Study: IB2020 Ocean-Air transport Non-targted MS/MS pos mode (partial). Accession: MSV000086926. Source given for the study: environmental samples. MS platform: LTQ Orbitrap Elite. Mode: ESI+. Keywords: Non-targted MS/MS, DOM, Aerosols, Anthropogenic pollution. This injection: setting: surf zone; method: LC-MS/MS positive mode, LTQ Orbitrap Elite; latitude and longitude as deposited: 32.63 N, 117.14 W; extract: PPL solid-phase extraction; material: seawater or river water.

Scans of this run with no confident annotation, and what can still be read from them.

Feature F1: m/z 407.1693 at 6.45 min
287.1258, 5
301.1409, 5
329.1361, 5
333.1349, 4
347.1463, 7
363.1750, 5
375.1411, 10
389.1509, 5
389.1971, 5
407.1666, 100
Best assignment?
Best ion formula, uncertain: C21H27O8+. This scan alone may not settle the call. Estimated probability 0.88.
Annotated peaks: 407.1666 C21H27O8+ precursor | 375.1411 C20H23O7+ loss of CH4O | 347.1463 C19H23O6+ loss of C2H4O2 | 329.1361 C19H21O5+ loss of C2H6O3 | 287.1258 C17H19O4+

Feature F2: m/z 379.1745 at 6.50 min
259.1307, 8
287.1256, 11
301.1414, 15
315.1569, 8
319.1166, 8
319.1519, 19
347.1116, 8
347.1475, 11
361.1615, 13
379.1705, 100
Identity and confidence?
Precursor loses H2O to 361.1615, CH4O to 347.1475, C2H4O2 to 319.1519, CH2O2 + H2O to 315.1569.

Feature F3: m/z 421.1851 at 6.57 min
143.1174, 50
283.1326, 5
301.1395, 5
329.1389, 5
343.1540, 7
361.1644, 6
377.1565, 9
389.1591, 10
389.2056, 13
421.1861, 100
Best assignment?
The ion is C22H29O8+. This scan alone may not settle the call.

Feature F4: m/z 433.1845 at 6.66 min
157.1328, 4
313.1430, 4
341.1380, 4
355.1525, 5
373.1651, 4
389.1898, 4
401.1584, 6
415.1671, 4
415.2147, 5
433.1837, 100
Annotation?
Best ion formula, uncertain: C23H29O8+. Estimated probability 0.87.
Structure candidates for C23H28O8 [M+H]+, most likely first: Salvinorin A, COC(=O)C1CC(OC(C)=O)C(=O)C2C1(C)CCC1C(=O)OC(c3ccoc3)CC12C, p=25% | C=C(C)C1CCC2=CC(CC(C)(O)C(OC(C)=O)c3cc(C(=O)OC)c(o3)C1)OC2=O, p=3% | not listed, p=72%
Annotated peaks: 433.1837 C23H29O8+ precursor | 401.1584 C22H25O7+ loss of CH4O | 355.1525 C21H23O5+ loss of C2H6O3 | 341.1380 C20H21O5+ loss of C3H8O3 | 313.1430 C19H21O4+

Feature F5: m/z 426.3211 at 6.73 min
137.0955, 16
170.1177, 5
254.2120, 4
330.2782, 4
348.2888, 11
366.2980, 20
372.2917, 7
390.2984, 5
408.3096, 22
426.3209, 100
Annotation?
C24H44NO5+; most likely C24H43NO5 as [M+H]+. No structure assigned. Estimated probability 0.72.
Annotated peaks: 426.3209 C24H44NO5+ precursor | 408.3096 C24H42NO4+ loss of H2O | 390.2984 C24H40NO3+ loss of 2 H2O | 366.2980 C22H40NO3+ loss of C2H4O2 | 348.2888 C22H38NO2+ loss of C2H6O3 | 330.2782 C22H36NO+ loss of C2H8O4 | 170.1177 C9H16NO2+ | 137.0955 C9H13O+

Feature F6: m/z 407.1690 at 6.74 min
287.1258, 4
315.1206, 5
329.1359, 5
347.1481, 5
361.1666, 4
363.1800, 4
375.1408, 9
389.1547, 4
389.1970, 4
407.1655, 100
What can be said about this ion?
Precursor loses CH4O to 375.1408. Formula candidates: C21H27O8+, score 0.86. The first would be C21H26O8 as [M+H]+. If C21H27O8+: fragment formulas: 375.1408 C20H23O7+, 363.1800 C20H27O6+, 347.1481 C19H23O6+, 329.1359 C19H21O5+, 315.1206 C18H19O5+, 287.1258 C17H19O4+.

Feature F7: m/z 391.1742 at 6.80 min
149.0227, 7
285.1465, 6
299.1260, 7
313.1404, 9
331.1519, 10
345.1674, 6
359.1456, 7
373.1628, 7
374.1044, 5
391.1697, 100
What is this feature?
Precursor loses H2O to 373.1628, CH4O to 359.1456, CH2O2 to 345.1674, C2H4O2 to 331.1519.

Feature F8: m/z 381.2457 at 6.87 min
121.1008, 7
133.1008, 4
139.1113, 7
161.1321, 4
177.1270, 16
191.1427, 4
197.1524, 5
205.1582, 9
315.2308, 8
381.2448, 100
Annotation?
Formula candidates: C22H37O3S+, score 0.65. If C22H37O3S+: assigned ions: 315.2308 C21H31O2+, 205.1582 C14H21O+, 197.1524 C12H21O2+, 191.1427 C13H19O+, 177.1270 C12H17O+, 161.1321 C12H17+, 139.1113 C9H15O+, 133.1008 C10H13+, 121.1008 C9H13+.

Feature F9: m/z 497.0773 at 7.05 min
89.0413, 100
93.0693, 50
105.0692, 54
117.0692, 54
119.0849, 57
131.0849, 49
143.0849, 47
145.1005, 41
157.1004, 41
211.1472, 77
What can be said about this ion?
Fragments with one fitting formula: 157.1004 C12H13+, 145.1005 C11H13+, 143.0849 C11H11+, 131.0849 C10H11+, 119.0849 C9H11+, 117.0692 C9H9+, 105.0692 C8H9+, 93.0693 C7H9+. Formula candidates: C18H25O12S2+, score 0.11.

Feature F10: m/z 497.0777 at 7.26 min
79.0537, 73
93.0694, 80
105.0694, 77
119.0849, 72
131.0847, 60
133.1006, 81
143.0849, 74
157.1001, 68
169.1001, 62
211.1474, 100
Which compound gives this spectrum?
Formula candidates: C17H21O17+, score 0.75. If C17H21O17+: peaks explained: 157.1001 C12H13+, 143.0849 C11H11+, 133.1006 C10H13+, 131.0847 C10H11+, 119.0849 C9H11+, 105.0694 C8H9+, 93.0694 C7H9+, 79.0537 C6H7+.

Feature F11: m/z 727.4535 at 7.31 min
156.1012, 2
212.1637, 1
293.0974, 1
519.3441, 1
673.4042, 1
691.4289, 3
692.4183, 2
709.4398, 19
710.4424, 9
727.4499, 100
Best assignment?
C41H63N2O9+; most likely C41H62N2O9 as [M+H]+. No structure assigned. Estimated probability 0.76.
Annotated peaks: 727.4499 C41H63N2O9+ precursor | 709.4398 C41H61N2O8+ loss of H2O | 691.4289 C41H59N2O7+ loss of 2 H2O | 673.4042 C37H57N2O9+ loss of C4H6 | 519.3441 C34H47O4+ | 212.1637 C12H22NO2+ | 156.1012 C8H14NO2+

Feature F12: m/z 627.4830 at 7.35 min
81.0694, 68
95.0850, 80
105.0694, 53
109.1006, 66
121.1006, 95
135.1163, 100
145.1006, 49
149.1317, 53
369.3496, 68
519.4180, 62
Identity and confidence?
C36H67O8+; most likely C36H66O8 as [M+H]+. No structure assigned. Estimated probability 0.83.
Annotated peaks: 149.1317 C11H17+ | 145.1006 C11H13+ | 135.1163 C10H15+ | 121.1006 C9H13+ | 109.1006 C8H13+ | 105.0694 C8H9+ | 95.0850 C7H11+ | 81.0694 C6H9+

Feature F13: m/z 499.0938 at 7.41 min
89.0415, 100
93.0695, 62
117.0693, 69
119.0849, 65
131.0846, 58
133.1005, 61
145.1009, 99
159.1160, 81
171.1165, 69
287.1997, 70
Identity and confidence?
Fragments with one fitting formula: 171.1165 C13H15+, 159.1160 C12H15+, 145.1009 C11H13+, 133.1005 C10H13+, 131.0846 C10H11+, 119.0849 C9H11+, 117.0693 C9H9+, 93.0695 C7H9+. Formula candidates: C18H27O12S2+, score 0.16.

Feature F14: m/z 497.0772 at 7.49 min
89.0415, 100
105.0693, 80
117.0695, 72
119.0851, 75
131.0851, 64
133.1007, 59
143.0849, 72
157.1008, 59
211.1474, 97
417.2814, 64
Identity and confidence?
Fragments with one fitting formula: 157.1008 C12H13+, 143.0849 C11H11+, 133.1007 C10H13+, 131.0851 C10H11+, 119.0851 C9H11+, 117.0695 C9H9+, 105.0693 C8H9+.

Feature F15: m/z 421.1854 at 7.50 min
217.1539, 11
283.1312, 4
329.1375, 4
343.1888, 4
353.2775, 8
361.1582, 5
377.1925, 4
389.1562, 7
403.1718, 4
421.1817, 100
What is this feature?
C22H29O8+; most likely C22H28O8 as [M+H]+. No structure assigned. Estimated probability 0.82.
Annotated peaks: 421.1817 C22H29O8+ precursor | 343.1888 C21H27O4+ loss of CH2O4 | 329.1375 C19H21O5+ loss of C3H8O3 | 283.1312 C18H19O3+
